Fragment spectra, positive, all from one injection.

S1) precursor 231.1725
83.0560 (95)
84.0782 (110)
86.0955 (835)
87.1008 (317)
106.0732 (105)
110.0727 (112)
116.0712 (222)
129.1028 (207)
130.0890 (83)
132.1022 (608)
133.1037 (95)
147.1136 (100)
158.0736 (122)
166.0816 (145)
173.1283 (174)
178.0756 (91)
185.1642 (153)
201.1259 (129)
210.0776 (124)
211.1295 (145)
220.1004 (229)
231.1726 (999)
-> Precursor loses CH2O2 to 185.1642. Small ions: 129.1028 C6H13N2O+, 116.0712 C5H10NO2+. tR 1.0 min.

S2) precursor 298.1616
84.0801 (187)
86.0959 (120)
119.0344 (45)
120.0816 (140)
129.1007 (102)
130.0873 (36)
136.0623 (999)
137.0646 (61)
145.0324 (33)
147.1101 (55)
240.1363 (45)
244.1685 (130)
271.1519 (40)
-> Small ions: 86.0959 C5H12N+, 84.0801 C5H10N+. Often a marker: 84.0801 (lysine or pipecolate immonium); isomers are possible. tR 1.0 min.

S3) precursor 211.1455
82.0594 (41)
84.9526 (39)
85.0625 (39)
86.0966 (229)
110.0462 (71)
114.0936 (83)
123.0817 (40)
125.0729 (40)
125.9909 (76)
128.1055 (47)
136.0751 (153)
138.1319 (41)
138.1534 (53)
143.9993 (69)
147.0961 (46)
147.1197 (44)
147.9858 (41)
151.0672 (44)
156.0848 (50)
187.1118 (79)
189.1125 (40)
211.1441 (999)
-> Tentative composition C11H19N2O2+. A better scan would help confirm this. tR 1.0 min.

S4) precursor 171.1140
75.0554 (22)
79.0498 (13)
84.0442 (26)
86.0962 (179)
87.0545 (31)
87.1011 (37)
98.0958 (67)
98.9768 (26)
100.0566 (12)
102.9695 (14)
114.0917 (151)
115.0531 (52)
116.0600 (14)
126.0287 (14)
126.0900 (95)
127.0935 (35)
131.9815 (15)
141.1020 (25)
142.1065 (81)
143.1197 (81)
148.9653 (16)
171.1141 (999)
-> Candidate ion formulas, none certain: C8H15N2O2+ 0.09. Precursor loses CH2O to 141.1020. Small ions: 98.0958 C6H12N+, 87.0545 C3H7N2O+, 86.0962 C5H12N+, 84.0442 C4H6NO+, 75.0554 C2H7N2O+. Often a marker: 86.0962 (leucine or isoleucine immonium); isomers are possible. tR 1.0 min.

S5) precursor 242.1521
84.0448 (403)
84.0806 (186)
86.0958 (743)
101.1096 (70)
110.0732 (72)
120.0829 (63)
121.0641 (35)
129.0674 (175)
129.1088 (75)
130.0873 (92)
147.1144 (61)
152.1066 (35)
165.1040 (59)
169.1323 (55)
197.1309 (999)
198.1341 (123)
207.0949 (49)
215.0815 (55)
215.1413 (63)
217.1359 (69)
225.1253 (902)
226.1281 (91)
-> Ion formula C11H20N3O3+; adduct and structure open. A better scan would help confirm this. tR 1.0 min.

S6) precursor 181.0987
81.0575 (61)
84.0780 (65)
86.0961 (182)
107.9571 (71)
118.0572 (118)
121.0731 (298)
122.0841 (371)
125.0690 (83) [C6H9N2O+ (loss of C3H4O)]
133.0754 (823) [C8H9N2+ (loss of CH4O2)]
134.0821 (142)
135.0910 (186) [C8H11N2+ (loss of CH2O2)]
139.9970 (61)
145.0758 (89) [C9H9N2+ (loss of 2 H2O)]
147.1201 (105)
149.0610 (65)
150.0788 (195)
151.0893 (89)
153.1037 (428)
153.1411 (146)
163.0907 (249)
164.0774 (144)
181.0979 (999) [C9H13N2O2+ (precursor)]
-> Ion formula C9H13N2O2+; adduct and structure open. A better scan would help confirm this. (p = 0.98). tR 1.1 min.

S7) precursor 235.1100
86.0955 (80)
91.0530 (44) [C7H7+]
103.0537 (32)
110.0721 (31)
114.0436 (62)
120.0811 (999) [C8H10N+]
121.0835 (78)
144.0804 (66) [C10H10N+ (loss of C2H5NO3)]
156.0782 (39)
160.0779 (33)
162.0933 (153)
183.1503 (31)
189.1037 (105)
207.1154 (631)
208.1214 (62)
217.0977 (30)
235.1087 (894) [C12H15N2O3+ (precursor)]
-> [M+H]+ of C12H14N2O3; a weak lead is CYCLO(-PHE-SER), O=C1NC(Cc2ccccc2)C(=O)NC1CO or something close to it. Class: Carboxylic acids and derivatives. A better scan would help confirm this. (p = 0.69). tR 1.1 min.
Candidates for C12H14N2O3 [M+H]+, with the chance of each: CYCLO(-PHE-SER), O=C1NC(Cc2ccccc2)C(=O)NC1CO, p=69%; not listed, p=31%

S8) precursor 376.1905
84.0811 (48) [C5H10N+]
86.0959 (180) [C5H12N+]
87.1014 (39)
110.0694 (36)
116.0707 (267) [C5H10NO2+]
120.0788 (32)
129.1055 (80)
136.0762 (399) [C8H10NO+]
143.1199 (53)
157.0972 (120) [C7H13N2O2+]
171.1137 (179)
172.1180 (40)
205.1212 (129) [C13H17O2+]
219.1514 (37)
233.1313 (999) [C18H17+]
234.1339 (99)
261.1257 (587)
262.1314 (83)
270.1800 (97)
279.1361 (223)
280.1444 (33)
376.1902 (72)
-> [M+H]+ of C19H25N3O5; probably Pro-Tyr-Pro, O=C(NC(Cc1ccc(O)cc1)C(=O)N1CCCC1C(=O)O)C1CCCN1 or a near isomer. (p = 0.71). tR 1.1 min.
Candidates for C19H25N3O5 [M+H]+, with the chance of each: Pro-Tyr-Pro, O=C(NC(Cc1ccc(O)cc1)C(=O)N1CCCC1C(=O)O)C1CCCN1, p=71%; not listed, p=29%

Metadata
Species: Escherichia coli
Acquired on: maXis 4G
Preparation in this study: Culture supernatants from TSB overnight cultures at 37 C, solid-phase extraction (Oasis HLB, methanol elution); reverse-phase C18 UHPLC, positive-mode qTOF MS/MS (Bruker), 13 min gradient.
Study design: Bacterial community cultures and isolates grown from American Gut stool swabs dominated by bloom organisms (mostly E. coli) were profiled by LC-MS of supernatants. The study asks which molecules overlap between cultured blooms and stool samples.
This injection: material: culture supernatant; medium: tryptic soy broth; extract: solid-phase extraction, methanol eluate
Data set: AMG Bloom Attack
Keywords: bacteria, cultures, bloom
